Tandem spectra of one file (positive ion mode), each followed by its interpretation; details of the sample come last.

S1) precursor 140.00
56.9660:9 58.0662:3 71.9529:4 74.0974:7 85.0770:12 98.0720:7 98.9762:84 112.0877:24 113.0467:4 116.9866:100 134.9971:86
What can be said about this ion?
Reads as inorganic or metal-containing ion. Estimated probability 0.80. RT = 7.1 min

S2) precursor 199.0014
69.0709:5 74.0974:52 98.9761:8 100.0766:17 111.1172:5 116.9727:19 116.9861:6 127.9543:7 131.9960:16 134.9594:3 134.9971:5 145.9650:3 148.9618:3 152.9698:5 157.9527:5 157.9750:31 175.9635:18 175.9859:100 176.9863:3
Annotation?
Reads as metal adduct ion. Estimated probability 0.70. RT = 7.1 min

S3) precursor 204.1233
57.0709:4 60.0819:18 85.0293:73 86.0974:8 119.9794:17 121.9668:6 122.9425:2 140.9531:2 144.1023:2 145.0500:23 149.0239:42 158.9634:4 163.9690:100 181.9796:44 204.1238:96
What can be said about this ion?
Small ions: 86.0974 C5H12N+, 85.0293 C4H5O2+. Commonly read as 85.0293 (the acylcarnitine marker), though other structures fit. RT = 7.1 min

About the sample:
Sample origin: Avena barbata
MS platform: Q Exactive
Preparation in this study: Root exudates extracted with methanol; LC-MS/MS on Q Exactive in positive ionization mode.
Setting: hydroponic culture
Material: root exudate
Time: 9 weeks
Extract: methanol
Method: positive mode, MS/MS, Q Exactive
Project: Avena barbata exudates at different growth stages
Keywords: Plant exudates, LCMS, Avena
